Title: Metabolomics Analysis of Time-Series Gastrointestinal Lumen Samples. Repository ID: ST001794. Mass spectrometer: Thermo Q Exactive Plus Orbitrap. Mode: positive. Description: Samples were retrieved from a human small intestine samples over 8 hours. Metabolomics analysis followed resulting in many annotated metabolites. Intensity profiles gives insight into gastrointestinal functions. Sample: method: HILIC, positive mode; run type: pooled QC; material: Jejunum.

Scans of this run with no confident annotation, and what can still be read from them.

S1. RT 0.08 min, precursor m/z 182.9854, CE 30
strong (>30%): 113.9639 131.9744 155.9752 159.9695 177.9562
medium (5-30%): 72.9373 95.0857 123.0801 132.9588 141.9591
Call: Likely inorganic or metal-containing ion.

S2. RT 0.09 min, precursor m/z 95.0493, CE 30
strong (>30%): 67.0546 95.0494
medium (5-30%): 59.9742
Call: [M+H]+ of C6H6O; best candidate, uncertain: Phenol, Oc1ccccc1. This scan alone may not settle the call.
Ranked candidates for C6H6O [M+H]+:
  Phenol, Oc1ccccc1, p=64%
  bicyclo[2.2.0]hex-5-en-2-one, O=C1CC2C=CC12, p=3%
  other, p=33%
Peak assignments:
  95.0494 C6H7O+ precursor
  67.0546 C5H7+ (CO lost)

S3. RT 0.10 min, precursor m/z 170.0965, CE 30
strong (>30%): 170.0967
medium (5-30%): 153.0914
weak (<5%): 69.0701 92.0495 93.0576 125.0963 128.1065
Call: Composition C12H12N+; not identified further.

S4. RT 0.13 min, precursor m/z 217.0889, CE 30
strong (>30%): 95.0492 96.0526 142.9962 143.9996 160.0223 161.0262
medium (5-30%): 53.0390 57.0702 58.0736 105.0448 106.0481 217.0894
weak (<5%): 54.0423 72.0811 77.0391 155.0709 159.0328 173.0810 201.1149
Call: Probably not a sample metabolite as such: magnesium adduct ion, MgC4H16N3O4Na+.

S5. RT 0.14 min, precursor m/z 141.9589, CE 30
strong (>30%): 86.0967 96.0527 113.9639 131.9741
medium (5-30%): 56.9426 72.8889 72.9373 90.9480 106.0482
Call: Likely inorganic or metal-containing ion. The spectrum may be mixed.

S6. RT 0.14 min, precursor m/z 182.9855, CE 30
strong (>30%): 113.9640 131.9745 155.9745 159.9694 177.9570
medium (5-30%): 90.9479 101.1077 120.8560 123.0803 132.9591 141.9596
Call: Likely inorganic or metal-containing ion.

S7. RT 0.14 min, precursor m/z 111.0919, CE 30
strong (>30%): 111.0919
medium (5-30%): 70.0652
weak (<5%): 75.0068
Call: Composition C6H11N2+; not identified further. This scan alone may not settle the call.
Peak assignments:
  111.0919 C6H11N2+ precursor
  70.0652 C4H8N+ (C2H3N lost)

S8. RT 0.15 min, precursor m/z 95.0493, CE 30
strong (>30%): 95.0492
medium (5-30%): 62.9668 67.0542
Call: Composition C6H7O+; not identified further. This scan alone may not settle the call.
Peak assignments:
  95.0492 C6H7O+ precursor
  67.0542 C5H7+ (CO lost)

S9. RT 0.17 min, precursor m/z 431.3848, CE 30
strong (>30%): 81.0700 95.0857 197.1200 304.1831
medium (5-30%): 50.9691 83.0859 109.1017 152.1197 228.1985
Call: Fragments with one fitting formula: 109.1017 C8H13+, 95.0857 C7H11+, 83.0859 C6H11+, 81.0700 C6H9+.

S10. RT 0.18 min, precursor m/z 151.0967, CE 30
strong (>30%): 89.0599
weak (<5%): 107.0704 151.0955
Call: Likely formula C6H14O4 ([M+H]+, ion C6H15O4+).
Ranked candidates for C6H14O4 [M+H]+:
  Triethylene glycol, OCCOCCOCCO, p=41%
  other, p=59%
Peak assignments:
  151.0955 C6H15O4+ precursor
  89.0599 C4H9O2+ (C2H6O2 lost)

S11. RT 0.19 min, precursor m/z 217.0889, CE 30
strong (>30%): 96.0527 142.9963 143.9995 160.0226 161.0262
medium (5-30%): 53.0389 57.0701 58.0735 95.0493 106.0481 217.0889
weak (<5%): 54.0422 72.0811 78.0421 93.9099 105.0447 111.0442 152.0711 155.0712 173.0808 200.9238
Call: Probably not a sample metabolite as such: magnesium adduct ion, MgC4H16N3O4Na+.

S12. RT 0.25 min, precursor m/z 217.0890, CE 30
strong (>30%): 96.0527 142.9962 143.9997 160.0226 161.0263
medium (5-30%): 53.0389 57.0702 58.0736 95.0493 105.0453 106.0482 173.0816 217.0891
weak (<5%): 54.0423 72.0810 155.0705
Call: Probably not a sample metabolite as such: magnesium adduct ion, MgC4H16N3O4Na+.

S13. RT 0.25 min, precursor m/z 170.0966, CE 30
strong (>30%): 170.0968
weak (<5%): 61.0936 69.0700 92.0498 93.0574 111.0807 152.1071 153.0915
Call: Composition C12H12N+; not identified further.

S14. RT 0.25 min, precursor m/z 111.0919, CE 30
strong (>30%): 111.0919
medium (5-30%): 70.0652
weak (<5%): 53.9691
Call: Composition C6H11N2+; not identified further. This scan alone may not settle the call.
Peak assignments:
  111.0919 C6H11N2+ precursor
  70.0652 C4H8N+ (C2H3N lost)

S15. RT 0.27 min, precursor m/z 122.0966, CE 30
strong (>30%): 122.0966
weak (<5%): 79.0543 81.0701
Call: Composition C8H12N+; not identified further. This scan alone may not settle the call.
Peak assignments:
  122.0966 C8H12N+ precursor
  81.0701 C6H9+ (C2H3N lost)
  79.0543 C6H7+ (C2H5N lost)

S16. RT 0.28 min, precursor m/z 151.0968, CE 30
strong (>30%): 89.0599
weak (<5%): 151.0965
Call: Likely formula C6H14O4 ([M+H]+, ion C6H15O4+). This scan alone may not settle the call.
Ranked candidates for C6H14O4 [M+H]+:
  Triethylene glycol, OCCOCCOCCO, p=37%
  other, p=63%
Peak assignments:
  151.0965 C6H15O4+ precursor
  89.0599 C4H9O2+ (C2H6O2 lost)
